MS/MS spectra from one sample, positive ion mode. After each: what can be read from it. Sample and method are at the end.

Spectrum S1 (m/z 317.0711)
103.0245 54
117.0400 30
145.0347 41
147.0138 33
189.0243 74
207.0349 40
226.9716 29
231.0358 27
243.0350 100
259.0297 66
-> Formula: undetermined. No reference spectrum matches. RT = 2.7 min

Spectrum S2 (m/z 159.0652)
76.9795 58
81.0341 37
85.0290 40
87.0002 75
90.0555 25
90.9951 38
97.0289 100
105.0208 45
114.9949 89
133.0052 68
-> Ion C7H11O4+, likely [M+H]+ of C7H10O4; structure open. Much of the strong signal is not assigned to this ion. RT = 2.7 min

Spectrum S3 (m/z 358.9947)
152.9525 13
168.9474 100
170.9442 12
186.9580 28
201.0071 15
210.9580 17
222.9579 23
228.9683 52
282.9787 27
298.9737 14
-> Reads as inorganic or metal-containing ion. RT = 2.8 min

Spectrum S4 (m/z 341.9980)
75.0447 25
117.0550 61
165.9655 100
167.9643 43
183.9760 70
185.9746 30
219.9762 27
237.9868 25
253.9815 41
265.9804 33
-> Precursor loses C6H8O6 to 165.9655. Low-mass fragments fit 117.0550 C5H9O3+, 75.0447 C3H7O2+. Formula: undetermined. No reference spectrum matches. RT = 2.8 min

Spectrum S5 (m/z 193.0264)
76.9795 34 C2H2ClO+
85.0289 32 C4H5O2+
87.0001 24 C4H4Cl+
97.0288 88 C5H5O2+ loss of C2H5ClO2
111.0444 28 C6H7O2+ loss of CH3ClO2
114.9948 66 C5H4ClO+ loss of C2H6O3
133.0052 77 C5H6ClO2+ loss of C2H4O2
142.9894 27 C6H4ClO2+ loss of CH6O2
161.0000 100 C6H6ClO3+ loss of CH4O
193.0262 39 C7H10ClO4+ (precursor)
-> Tentative composition C7H10ClO4+. RT = 2.8 min.
Candidates for C7H9ClO4 [M+H]+, with the chance of each: 6-chloro-4,5-dihydroxy-3-methoxycyclohex-2-en-1-one, COC1=CC(=O)C(Cl)C(O)C1O: 19%; Botrysphone A, COC1=CC(=O)C(O)C(O)C1Cl: 16%; COC(=O)C1(Cl)C(C)C1C(=O)O: 5%; something else: 60%

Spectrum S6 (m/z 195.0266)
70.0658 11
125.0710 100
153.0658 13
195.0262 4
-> Formula: undetermined. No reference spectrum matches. RT = 2.8 min

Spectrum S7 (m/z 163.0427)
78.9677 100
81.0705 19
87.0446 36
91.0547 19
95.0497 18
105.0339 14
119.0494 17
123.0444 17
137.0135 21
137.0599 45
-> Low-mass fragments fit 87.0446 C4H7O2+, 81.0705 C6H9+. Formula: undetermined. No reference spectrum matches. RT = 2.9 min

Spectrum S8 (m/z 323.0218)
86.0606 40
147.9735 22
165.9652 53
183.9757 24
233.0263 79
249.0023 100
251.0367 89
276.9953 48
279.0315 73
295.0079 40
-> Precursor loses CO2 to 279.0315. Low-mass fragments fit 86.0606 C4H8NO+. Formula: undetermined. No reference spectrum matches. RT = 2.9 min

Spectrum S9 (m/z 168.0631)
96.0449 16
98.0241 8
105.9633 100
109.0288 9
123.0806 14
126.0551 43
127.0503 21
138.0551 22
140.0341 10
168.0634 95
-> Ion formula C6H11NNaO3+; adduct and structure open. Another ion of the same compound would help confirm this. RT = 3.0 min

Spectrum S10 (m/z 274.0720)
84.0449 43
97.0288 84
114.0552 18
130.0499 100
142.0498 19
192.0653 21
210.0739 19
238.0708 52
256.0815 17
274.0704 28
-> Low-mass fragments fit 142.0498 C6H8NO3+, 97.0288 C5H5O2+, 84.0449 C4H6NO+. Formula: undetermined. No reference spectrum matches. RT = 3.0 min

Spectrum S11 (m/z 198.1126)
70.0659 61 C4H8N+
84.0451 49 C4H6NO+
86.0607 100 C4H8NO+
98.0605 68 C5H8NO+
112.0761 65 C6H10NO+ loss of C4H6O2
130.0501 53 C5H8NO3+ loss of C5H8
140.0706 46 C7H10NO2+ loss of C3H6O
153.9958 57
182.0819 56 C9H12NO3+ loss of CH4
182.1058 54
-> Ion C10H16NO3+, likely [M+H]+ of C10H15NO3; structure open. RT = 3.0 min

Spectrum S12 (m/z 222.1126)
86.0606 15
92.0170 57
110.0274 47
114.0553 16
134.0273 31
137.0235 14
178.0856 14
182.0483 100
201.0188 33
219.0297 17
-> Ion formula C12H16NO3+; adduct and structure open. A better scan would help confirm this. Much of the strong signal is not assigned to this ion. RT = 3.0 min

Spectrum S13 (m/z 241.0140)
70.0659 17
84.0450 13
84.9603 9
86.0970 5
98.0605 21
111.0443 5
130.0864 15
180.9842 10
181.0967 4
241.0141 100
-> Low-mass fragments fit 84.0450 C4H6NO+. Formula: undetermined. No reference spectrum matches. RT = 3.1 min

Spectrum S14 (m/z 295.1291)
83.0497 27 C5H7O+
99.0446 17 C5H7O2+
101.0238 10 C4H5O3+
111.0443 19 C6H7O2+
115.0393 8 C5H7O3+
120.0810 14 C8H10N+
135.0554 8 C7H7N2O+
167.0814 10 C8H11N2O2+
251.1383 9
295.1286 100 C14H19N2O5+ (precursor)
-> Ion C14H19N2O5+, likely [M+H]+ of C14H18N2O5; structure open. A better scan would help confirm this. RT = 3.1 min

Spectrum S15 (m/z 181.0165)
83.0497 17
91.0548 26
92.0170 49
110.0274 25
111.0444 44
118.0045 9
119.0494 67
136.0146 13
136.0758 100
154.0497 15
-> Ion formula C5H9O5S+; adduct and structure open. A better scan would help confirm this. Much of the strong signal is not assigned to this ion. RT = 3.2 min

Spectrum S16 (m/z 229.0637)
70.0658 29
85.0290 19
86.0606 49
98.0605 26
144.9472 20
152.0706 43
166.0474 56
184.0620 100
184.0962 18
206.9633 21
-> Ion formula C9H13N2O3S+; adduct and structure open. A better scan would help confirm this. Much of the strong signal is not assigned to this ion. RT = 3.2 min

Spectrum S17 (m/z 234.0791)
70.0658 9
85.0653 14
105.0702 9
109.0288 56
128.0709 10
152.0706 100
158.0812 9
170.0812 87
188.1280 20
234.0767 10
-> Formula candidates: C9H16NO4S+, score 0.71. Top candidate: [M+H]+ of C9H15NO4S. If C9H16NO4S+: main product ions: 170.0812 C8H12NO3+, 158.0812 C7H12NO3+, 152.0706 C8H10NO2+, 128.0709 C6H10NO2+, 109.0288 C6H5O2+, 105.0702 C8H9+, 85.0653 C5H9O+, 70.0658 C4H8N+. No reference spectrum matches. RT = 3.2 min

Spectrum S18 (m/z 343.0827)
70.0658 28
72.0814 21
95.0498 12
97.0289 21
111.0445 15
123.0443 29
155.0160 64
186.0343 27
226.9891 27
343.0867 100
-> Low-mass fragments fit 123.0443 C7H7O2+, 111.0445 C6H7O2+, 97.0289 C5H5O2+, 95.0498 C6H7O+, 72.0814 C4H10N+. Formula: undetermined. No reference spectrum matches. RT = 3.2 min

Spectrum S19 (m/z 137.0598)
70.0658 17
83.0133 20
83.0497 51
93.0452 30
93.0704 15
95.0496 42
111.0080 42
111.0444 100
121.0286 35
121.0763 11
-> Precursor loses C2H2O to 95.0496, CO2 to 93.0704. Low-mass fragments fit 111.0444 C6H7O2+, 95.0496 C6H7O+, 93.0704 C7H9+, 93.0452 C5H5N2+, 83.0497 C5H7O+, 83.0133 C4H3O2+. Formula: undetermined. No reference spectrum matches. RT = 3.3 min

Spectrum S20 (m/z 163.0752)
71.0498 16 C4H7O+ loss of C6H4O
79.0548 19 C6H7+ loss of C4H4O2
81.0705 32 C6H9+ loss of C4H2O2
84.9603 40
99.0445 56 C5H7O2+ loss of C5H4
107.0859 17 C8H11+ loss of C2O2
117.0549 100
121.9581 15
145.0317 18
145.0761 23
-> Tentative composition C10H11O2+. RT = 3.3 min

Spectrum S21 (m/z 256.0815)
70.0658 31 C4H8N+
72.0452 24 C3H6NO+
86.0606 100 C4H8NO+
86.0970 34
101.0601 26 C5H9O2+
114.0552 56 C5H8NO2+
115.0589 22
128.0708 74 C6H10NO2+
138.0549 49 C7H8NO2+
145.0974 31
-> Tentative composition C11H14NO6+. RT = 3.3 min

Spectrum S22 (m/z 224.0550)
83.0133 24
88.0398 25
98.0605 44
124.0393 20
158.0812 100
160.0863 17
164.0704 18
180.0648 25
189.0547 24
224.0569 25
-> Precursor loses CO2 to 180.0648. Low-mass fragments fit 158.0812 C7H12NO3+, 124.0393 C6H6NO2+, 98.0605 C5H8NO+, 88.0398 C3H6NO2+, 83.0133 C4H3O2+. Formula: undetermined. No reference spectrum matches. RT = 3.4 min

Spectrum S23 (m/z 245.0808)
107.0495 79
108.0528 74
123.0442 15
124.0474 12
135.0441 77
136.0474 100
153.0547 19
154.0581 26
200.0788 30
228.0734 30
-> Ion C14H13O4+, likely [M+H]+ of C14H12O4; structure open. Much of the strong signal is not assigned to this ion. RT = 3.4 min

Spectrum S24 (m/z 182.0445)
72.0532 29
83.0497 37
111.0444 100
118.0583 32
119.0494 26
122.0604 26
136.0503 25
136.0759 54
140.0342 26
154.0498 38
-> Tentative composition C8H8NO4+. The call may need more than this one scan. RT = 3.4 min

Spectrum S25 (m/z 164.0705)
96.0450 25 C5H6NO+ loss of C4H4O
103.0546 11 C8H7+ loss of CH3NO2
108.0448 31 C6H6NO+ loss of C3H4O
110.0308 11
110.0604 12 C6H8NO+ loss of C3H2O
120.0810 100 C8H10N+ loss of CO2
121.0650 43 C8H9O+ loss of HNCO
138.0550 20 C7H8NO2+ loss of C2H2
148.0757 55
151.0628 12 C8H9NO2+•
-> Tentative composition C9H10NO2+. RT = 3.4 min

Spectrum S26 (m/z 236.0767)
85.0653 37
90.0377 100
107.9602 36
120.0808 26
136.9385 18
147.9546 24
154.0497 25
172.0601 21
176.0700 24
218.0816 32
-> Precursor loses CH2O2 + H2O to 172.0601. Formula: undetermined. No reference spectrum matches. RT = 3.5 min

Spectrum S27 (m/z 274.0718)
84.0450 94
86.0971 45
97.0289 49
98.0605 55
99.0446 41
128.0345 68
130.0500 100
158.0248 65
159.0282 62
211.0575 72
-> Low-mass fragments fit 128.0345 C5H6NO3+, 99.0446 C5H7O2+, 97.0289 C5H5O2+, 84.0450 C4H6NO+. Formula: undetermined. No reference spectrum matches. RT = 3.5 min

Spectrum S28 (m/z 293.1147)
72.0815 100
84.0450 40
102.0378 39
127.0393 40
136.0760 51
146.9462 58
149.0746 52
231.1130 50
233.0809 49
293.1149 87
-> Low-mass fragments fit 136.0760 C8H10NO+, 127.0393 C6H7O3+, 84.0450 C4H6NO+. Formula: undetermined. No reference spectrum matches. RT = 3.5 min

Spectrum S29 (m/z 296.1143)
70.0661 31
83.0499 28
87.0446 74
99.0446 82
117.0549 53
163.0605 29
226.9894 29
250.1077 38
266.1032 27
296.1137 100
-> Precursor loses CH2O to 266.1032. Low-mass fragments fit 163.0605 C6H11O5+, 117.0549 C5H9O3+, 99.0446 C5H7O2+, 87.0446 C4H7O2+. Formula: undetermined. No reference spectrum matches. RT = 3.5 min

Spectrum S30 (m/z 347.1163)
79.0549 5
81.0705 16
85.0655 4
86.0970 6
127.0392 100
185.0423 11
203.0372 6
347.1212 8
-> Low-mass fragments fit 127.0392 C6H7O3+, 86.0970 C5H12N+, 81.0705 C6H9+. Formula candidates: C15H23O7S+, score 0.13. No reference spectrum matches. RT = 3.6 min

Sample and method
Organism listed for the study: Streptomyces
Acquired on: Q Exactive
Genotype: wild type
Extract: methanol
Dataset: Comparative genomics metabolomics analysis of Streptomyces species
